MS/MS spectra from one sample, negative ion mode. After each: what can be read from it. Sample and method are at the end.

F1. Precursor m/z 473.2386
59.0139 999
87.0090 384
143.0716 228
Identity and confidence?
Best ion formula, uncertain: C23H37O10-. This ion alone may not settle the call. The spectrum may be mixed. Retention 6.2 min. Collision energy 30.
Peaks:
  143.0716: C7H11O3-
  87.0090: C3H3O3-
  59.0139: C2H3O2-

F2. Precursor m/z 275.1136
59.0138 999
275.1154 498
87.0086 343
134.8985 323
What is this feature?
Best ion formula, uncertain: C12H19O7-. The spectrum may be mixed. Retention 6.2 min. Collision energy 30.
Peaks:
  275.1154: C12H19O7- precursor
  87.0086: C3H3O3-
  59.0138: C2H3O2-

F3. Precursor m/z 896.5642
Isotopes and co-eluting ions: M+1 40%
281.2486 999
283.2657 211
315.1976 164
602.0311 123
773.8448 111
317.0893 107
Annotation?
Best ion formula, uncertain: C46H84NNaO12P-. This ion alone may not settle the call. Retention 6.2 min. Collision energy 30.
Peaks:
  281.2486: C18H33O2-

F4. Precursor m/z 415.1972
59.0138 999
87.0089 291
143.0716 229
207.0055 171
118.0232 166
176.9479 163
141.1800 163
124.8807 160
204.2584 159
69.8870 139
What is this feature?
Best ion formula, uncertain: C20H31O9-. A better scan would help confirm this. The spectrum may be mixed. Retention 6.2 min. Collision energy 30.
Peaks:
  143.0716: C7H11O3-
  87.0089: C3H3O3-
  59.0138: C2H3O2-

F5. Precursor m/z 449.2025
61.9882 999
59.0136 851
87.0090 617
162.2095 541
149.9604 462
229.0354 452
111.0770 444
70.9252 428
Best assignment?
Ion formula C20H33O11-; adduct and structure open. This ion alone may not settle the call. Some main peaks are unassigned, so the spectrum may be mixed. The spectrum may be mixed. Retention 6.2 min. Collision energy 30.

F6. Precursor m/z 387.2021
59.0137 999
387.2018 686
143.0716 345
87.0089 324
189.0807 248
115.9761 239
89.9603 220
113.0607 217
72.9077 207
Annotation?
Best ion formula, uncertain: C19H31O8-. A better scan would help confirm this. The spectrum may be mixed. Retention 6.2 min. Collision energy 30.
Peaks:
  387.2018: C19H31O8- precursor
  143.0716: C7H11O3-
  113.0607: C6H9O2-
  87.0089: C3H3O3-
  59.0137: C2H3O2-

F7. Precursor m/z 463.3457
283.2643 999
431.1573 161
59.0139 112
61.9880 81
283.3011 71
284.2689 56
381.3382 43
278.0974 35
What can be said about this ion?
Ranked ion formulas (unconfirmed): C25H51O5S-, score 0.36. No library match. The spectrum may be mixed. Retention 6.2 min. Collision energy 30.

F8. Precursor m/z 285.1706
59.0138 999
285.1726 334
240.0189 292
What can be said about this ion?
Best ion formula, uncertain: C15H25O5-. A better scan would help confirm this. The spectrum may be mixed. Retention 6.2 min. Collision energy 30.
Peaks:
  285.1726: C15H25O5- precursor
  59.0138: C2H3O2-

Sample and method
Instrument: Thermo Orbitrap ID-X Tribrid
Study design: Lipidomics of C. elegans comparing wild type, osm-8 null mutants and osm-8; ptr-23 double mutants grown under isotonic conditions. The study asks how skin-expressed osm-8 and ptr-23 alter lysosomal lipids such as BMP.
Method: negative mode lipidomics, C18
Run type: pooled QC
Sample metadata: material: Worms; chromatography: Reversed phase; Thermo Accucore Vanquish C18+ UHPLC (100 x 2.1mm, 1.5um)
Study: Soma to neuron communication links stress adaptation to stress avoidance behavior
